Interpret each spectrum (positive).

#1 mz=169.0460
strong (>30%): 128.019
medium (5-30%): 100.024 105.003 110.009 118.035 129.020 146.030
Reads as magnesium adduct ion (MgC5H9N2O3+). (p = 0.93). Observed at 14 s.

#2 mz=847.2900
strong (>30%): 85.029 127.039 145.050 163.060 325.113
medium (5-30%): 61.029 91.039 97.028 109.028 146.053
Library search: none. No confident formula. Fragments with one fitting formula: 91.039 C3H7O3+, 85.029 C4H5O2+, 61.029 C2H5O2+. Observed at 19 s.

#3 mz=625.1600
strong (>30%): 287.074 [C10H16NaO8+] 419.117
medium (5-30%): 152.057 155.032 [C5H8NaO4+] 420.117 437.127 461.358 485.664 594.032 625.159 [precursor]
C22H34NaO19+; most likely C22H34O19 as [M+Na]+. No structure assigned. Class: Organooxygen compounds. (p = 0.79). Observed at 25 s.
Ranked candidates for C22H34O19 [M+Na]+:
- Ribocitrin, O=C(O)CCC(CC(=O)O)(OC1OC(CO)C(OC2OC(CO)C(O)C2OC2OC(CO)C(O)C2O)C1O)C(=O)O (46%)
- O=C(O)CCC(CC(=O)O)(OC1OC(CO)C(OC2OC(CO)C(O)C2O)C1OC1OC(CO)C(O)C1O)C(=O)O (18%)
- not listed (36%)

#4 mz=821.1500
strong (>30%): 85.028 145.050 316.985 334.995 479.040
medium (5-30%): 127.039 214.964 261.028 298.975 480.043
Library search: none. No confident formula. Fragments with one fitting formula: 85.028 C4H5O2+. Observed at 26 s.

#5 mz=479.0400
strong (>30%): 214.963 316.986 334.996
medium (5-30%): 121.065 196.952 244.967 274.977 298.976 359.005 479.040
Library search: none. No confident formula. Losses from the precursor: C6H10O5 to 316.986, C6H12O6 to 298.976. Observed at 29 s.

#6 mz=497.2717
strong (>30%): 70.065 [C4H8N+] 230.114 [C9H16N3O4+]
medium (5-30%): 127.086 [C6H11N2O+] 155.082 [C7H11N2O2+] 213.087 [C9H13N2O4+]
weak (<5%): 66.958 116.072 [C5H10NO2+]
[M+H]+ of C22H36N6O7; a weak lead is CCC(C)C(NC(=O)C1CCCN1C(=O)CN)C(=O)N1CCCC1C(=O)NC(CC(N)=O)C(=O)O or something close to it. Class: Polypeptides. (p = 0.52). Observed at 101 s.
Ranked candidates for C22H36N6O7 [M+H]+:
- CCC(C)C(NC(=O)C1CCCN1C(=O)CN)C(=O)N1CCCC1C(=O)NC(CC(N)=O)C(=O)O (20%)
- CC(C)CC(NC(=O)C1CCCN1C(=O)CN)C(=O)N1CCCC1C(=O)NC(CC(N)=O)C(=O)O (in silico) (6%)
- not listed (74%)

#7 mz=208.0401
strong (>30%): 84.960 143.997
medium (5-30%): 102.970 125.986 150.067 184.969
Reads as calcium adduct ion (CaC7H10N3O2+). (p = 0.80). Observed at 103 s.

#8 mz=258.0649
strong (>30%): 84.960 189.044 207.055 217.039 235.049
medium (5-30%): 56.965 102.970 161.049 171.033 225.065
Reads as calcium adduct ion (CaC9H16NO5+). (p = 0.54). Observed at 110 s.

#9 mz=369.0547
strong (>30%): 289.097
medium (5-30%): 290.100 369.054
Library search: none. Candidate ion formulas, none certain: C18H13N2O5S+ (51% of fragment height). Losses from the precursor: SO3 to 289.097. Observed at 114 s.

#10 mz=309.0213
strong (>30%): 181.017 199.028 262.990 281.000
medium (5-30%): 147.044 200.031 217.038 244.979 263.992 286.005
Reads as calcium adduct ion (CaC11H13N2O4S+). (p = 0.67). Observed at 116 s.

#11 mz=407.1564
strong (>30%): 273.098 407.157 [precursor]
medium (5-30%): 69.034 [C4H5O+] 99.044 [C5H7O2+] 241.072 274.100
C18H23N4O7+; most likely C18H22N4O7 as [M+H]+. No structure assigned. (p = 0.92). Observed at 117 s.
Ranked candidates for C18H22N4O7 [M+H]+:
- COCc1cc2c(cc1C)nc1c(=O)[nH]c(=O)nc-1n2CC(O)C(O)C(O)CO (in silico) (7%)
- Cc1cc2nc3c(=O)[nH]c(=O)nc-3n(CC(O)C(O)C(O)CO)c2c(CO)c1C (5%)
- not listed (88%)

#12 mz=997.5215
strong (>30%): 70.065 [C4H8N+] 86.097 [C5H12N+] 185.165 [C10H21N2O+] 227.103 324.156
medium (5-30%): 72.081 [C4H10N+] 133.061 [C4H9N2O3+] 157.098 [C7H13N2O2+] 213.160 [C11H21N2O2+] 569.292
C44H73N10O16+; most likely C44H72N10O16 as [M+H]+. No structure assigned. (p = 0.88). Observed at 133 s.

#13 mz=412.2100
strong (>30%): 104.107 [C5H14NO+] 184.073 [C5H15NO4P+]
medium (5-30%): 86.096 [C5H12N+] 94.877 154.042 185.076 227.076 259.078 412.212 [precursor]
weak (<5%): 106.070
Tentatively the lipid LPC 9:1;O (C17H34NO8P, [M+H]+). (p = 0.72). Observed at 134 s.

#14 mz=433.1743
strong (>30%): 433.174 [precursor]
medium (5-30%): 57.070 [C4H9+] 85.101 [C6H13+] 149.023 [C8H5O3+]
weak (<5%): 71.086 [C5H11+] 122.958 142.998 [C5H3O5+] 269.708 275.885 375.015
Tentative composition C25H25N2O5+. This scan alone may not settle the call. (p = 0.69). Observed at 175 s.

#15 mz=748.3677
strong (>30%): 70.065 [C4H8N+] 183.149 [C10H19N2O+] 211.145 [C11H19N2O2+] 415.234
medium (5-30%): 86.097 [C5H12N+] 104.053 [C4H10NS+] 185.092 [C8H13N2O3+] 188.071 205.097 [C11H13N2O2+] 636.798
[M+H]+ of C35H53N7O9S; a weak lead is CSCCC(NC(=O)C(NC(=O)C(N)C(C)O)C(C)O)C(=O)N1CCCC1C(=O)NC(CC(C)C)C(=O)NC(Cc1c[nH]c2ccccc12)C(=O)O or something close to it. Class: Carboxylic acids and derivatives. (p = 0.51). Observed at 183 s.
Ranked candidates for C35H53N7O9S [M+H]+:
- CSCCC(NC(=O)C(NC(=O)C(N)C(C)O)C(C)O)C(=O)N1CCCC1C(=O)NC(CC(C)C)C(=O)NC(Cc1c[nH]c2ccccc12)C(=O)O (33%)
- not listed (67%)

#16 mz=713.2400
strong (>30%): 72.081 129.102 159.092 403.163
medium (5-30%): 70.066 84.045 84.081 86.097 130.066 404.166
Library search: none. Candidate ion formulas, none certain: C31H41N2O17+ (96% of fragment height). Fragments with one fitting formula: 159.092 C10H11N2+, 130.066 C9H8N+, 86.097 C5H12N+, 84.081 C5H10N+, 84.045 C4H6NO+, 72.081 C4H10N+, 70.066 C4H8N+. Observed at 187 s.

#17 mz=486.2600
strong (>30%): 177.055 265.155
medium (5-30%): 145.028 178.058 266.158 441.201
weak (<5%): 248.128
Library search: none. Candidate ion formulas, none certain: C26H36N3O6+ (92% of fragment height). Observed at 187 s.

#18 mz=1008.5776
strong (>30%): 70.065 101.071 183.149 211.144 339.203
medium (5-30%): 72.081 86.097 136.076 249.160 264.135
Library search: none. No confident formula. Fragments with one fitting formula: 101.071 C4H9N2O+, 86.097 C5H12N+, 72.081 C4H10N+, 70.065 C4H8N+. Observed at 202 s.

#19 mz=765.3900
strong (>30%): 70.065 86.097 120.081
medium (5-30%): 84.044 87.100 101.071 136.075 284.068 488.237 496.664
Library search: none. No confident formula. Fragments with one fitting formula: 120.081 C8H10N+, 101.071 C4H9N2O+, 86.097 C5H12N+, 84.044 C4H6NO+, 70.065 C4H8N+. Observed at 207 s.

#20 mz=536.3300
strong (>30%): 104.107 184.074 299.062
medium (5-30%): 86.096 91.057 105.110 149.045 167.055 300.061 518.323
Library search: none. No confident formula. Fragments with one fitting formula: 104.107 C5H14NO+, 86.096 C5H12N+. Observed at 264 s.

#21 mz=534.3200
strong (>30%): 104.107 [C5H14NO+] 184.074 [C5H15NO4P+]
medium (5-30%): 64.978 86.096 [C5H12N+] 262.923 534.318 [precursor]
Probably PC 18:2, C26H48NO8P, as [M+H]+. (p = 0.88). Observed at 271 s.

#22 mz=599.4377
strong (>30%): 59.050 [C3H7O+] 117.091 [C6H13O2+]
medium (5-30%): 175.133 [C9H19O3+]
weak (<5%): 57.034 [C3H5O+]
Likely PPG (10), CC(O)COC(C)COC(C)COC(C)COC(C)COC(C)COC(C)COC(C)COC(C)COC(C)CO (C30H62O11, [M+H]+). Class: Organooxygen compounds. (p = 0.72). Observed at 274 s.
Ranked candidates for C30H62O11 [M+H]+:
- PPG (10), CC(O)COC(C)COC(C)COC(C)COC(C)COC(C)COC(C)COC(C)COC(C)COC(C)CO (72%)
- CC(O)COC(C)COC(C)COC(C)COC(C)COCC(C)OCC(C)OCC(C)OCC(C)OCC(C)O (5%)
- not listed (23%)

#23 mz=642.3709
strong (>30%): 121.101 [C9H13+] 135.117 [C10H15+] 191.179 [C14H23+] 209.190 [C14H25O+] 283.227 [C17H31O3+] 301.237 [C17H33O4+]
medium (5-30%): 85.029 [C4H5O2+] 95.085 [C7H11+] 109.101 [C8H13+] 227.201 [C14H27O2+]
Tentative composition C29H56NO14+. (p = 0.54). Observed at 277 s.

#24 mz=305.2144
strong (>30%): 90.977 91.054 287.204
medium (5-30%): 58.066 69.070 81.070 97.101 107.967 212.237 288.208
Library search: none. No confident formula. Losses from the precursor: H2O to 287.204. Fragments with one fitting formula: 97.101 C7H13+, 91.054 C7H7+, 81.070 C6H9+, 69.070 C5H9+, 58.066 C3H8N+. Observed at 283 s.

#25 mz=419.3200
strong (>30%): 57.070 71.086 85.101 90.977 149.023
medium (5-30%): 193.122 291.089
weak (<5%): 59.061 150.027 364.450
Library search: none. Candidate ion formulas, none certain: C23H47O4S+ (61% of fragment height). Fragments with one fitting formula: 85.101 C6H13+, 71.086 C5H11+, 57.070 C4H9+. Observed at 294 s.

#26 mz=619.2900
strong (>30%): 283.018 [C6H13NaO9P+] 337.274 [C21H37O3+]
medium (5-30%): 64.978 67.055 [C5H7+] 81.070 [C6H9+] 159.986 189.821 296.197 374.758 423.911
Tentatively the lipid LPI 18:2 (C27H49O12P, [M+Na]+). This ion alone may not settle the call. (p = 0.53). Observed at 298 s.

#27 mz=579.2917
strong (>30%): 81.070 [C6H9+] 95.086 [C7H11+] 155.010 [C3H8O5P+] 337.275 [C21H37O3+]
medium (5-30%): 67.055 [C5H7+] 83.086 [C6H11+] 98.984 [H4O4P+] 263.237 [C18H31O+] 338.277 361.258 [C19H37O6+]
Tentative composition C27H48O11P+. Class: Glycerophospholipids. (p = 0.81). Observed at 302 s.

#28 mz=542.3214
strong (>30%): 104.107 [C5H14NO+]
medium (5-30%): 86.097 [C5H12N+] 89.060 146.982 [C2H5NaO4P+] 247.889 290.055 483.250 [C23H41NaO7P+] 542.318 [precursor]
weak (<5%): 162.026 291.327
C26H50NNaO7P+; most likely C26H50NO7P as [M+Na]+. No structure assigned. Class: Glycerophospholipids. (p = 0.95). Observed at 307 s.

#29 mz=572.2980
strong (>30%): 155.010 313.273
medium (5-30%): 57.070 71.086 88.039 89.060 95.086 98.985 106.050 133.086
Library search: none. Candidate ion formulas, none certain: C28H47NO9P+ (100% of fragment height). Fragments with one fitting formula: 106.050 C3H8NO3+, 95.086 C7H11+, 89.060 C4H9O2+, 88.039 C3H6NO2+, 71.086 C5H11+, 57.070 C4H9+. Observed at 308 s.

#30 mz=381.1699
strong (>30%): 297.148 [C19H21O3+] 339.159 [C21H23O4+] 381.170 [precursor]
medium (5-30%): 145.043 298.152 340.163
Tentative composition C23H25O5+. (p = 0.51). Observed at 310 s.
Ranked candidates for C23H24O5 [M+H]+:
- CCC1=C(c2ccc(OC(C)=O)cc2)C(C)(C)Oc2cc(OC(C)=O)ccc21 (14%)
- CC(=O)Oc1c(OC(C)=O)c2c(C)coc2c2ccc3c(c12)CCCC3(C)C (11%)
- [4-(7-acetyloxy-2-butyl-2H-chromen-3-yl)phenyl] acetate, CCCCC1Oc2cc(OC(C)=O)ccc2C=C1c1ccc(OC(C)=O)cc1 (5%)
- not listed (70%)

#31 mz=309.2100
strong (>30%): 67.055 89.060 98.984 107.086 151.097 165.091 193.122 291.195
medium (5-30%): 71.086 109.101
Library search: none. No confident formula. Fragments with one fitting formula: 109.101 C8H13+, 107.086 C8H11+, 89.060 C4H9O2+, 71.086 C5H11+, 67.055 C5H7+. Observed at 310 s.

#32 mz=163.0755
strong (>30%): 105.034 [C7H5O+] 163.076 [precursor]
medium (5-30%): 106.037 121.016 139.027
C10H11O2+; most likely C10H10O2 as [M+H]+. No structure assigned. This scan alone may not settle the call. (p = 0.86). Observed at 317 s.
Ranked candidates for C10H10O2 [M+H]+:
- Benzoylacetone, CC(=O)CC(=O)c1ccccc1 (29%)
- 1-ethyl-3-phenyl-2,4-dioxabicyclo[1.1.0]butane, CCC12OC1(c1ccccc1)O2 (12%)
- Allyl benzoate, C=CCOC(=O)c1ccccc1 (10%)
- not listed (49%)

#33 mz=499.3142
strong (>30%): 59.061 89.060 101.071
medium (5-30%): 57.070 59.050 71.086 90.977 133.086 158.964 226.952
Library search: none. No confident formula. Fragments with one fitting formula: 133.086 C6H13O3+, 101.071 C4H9N2O+, 89.060 C4H9O2+, 71.086 C5H11+, 59.061 C2H7N2+, 59.050 C3H7O+, 57.070 C4H9+. Observed at 319 s.

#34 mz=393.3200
strong (>30%): 57.070 [C4H9+] 71.086 [C5H11+] 89.060 133.086 149.023 227.201 351.162
medium (5-30%): 85.101 [C6H13+] 150.027 239.149 [C10H23O6+]
C21H45O6+; most likely C21H44O6 as [M+H]+. No structure assigned. Class: Organooxygen compounds. (p = 0.86). Observed at 322 s.
Ranked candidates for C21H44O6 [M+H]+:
- 2-[2-[2-[2-(2-undecoxyethoxy)ethoxy]ethoxy]ethoxy]ethanol, CCCCCCCCCCCOCCOCCOCCOCCOCCO (44%)
- CCCCCCCC(C)CCOCCOCCOCCOCCOCCO (6%)
- CCCCCCC(C)CCCOCCOCCOCCOCCOCCO (6%)
- CCCCCC(C)CCCCOCCOCCOCCOCCOCCO (3%)
- CCCCC(C)CCCCCOCCOCCOCCOCCOCCO (3%)
- not listed (38%)

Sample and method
MS platform: Q Exactive
Study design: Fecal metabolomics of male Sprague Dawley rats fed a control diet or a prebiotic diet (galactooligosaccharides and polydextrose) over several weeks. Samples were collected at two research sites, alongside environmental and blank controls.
Treatment: control diet
Material: food
Run type: medium control
Study: ONR RatStudy
MassIVE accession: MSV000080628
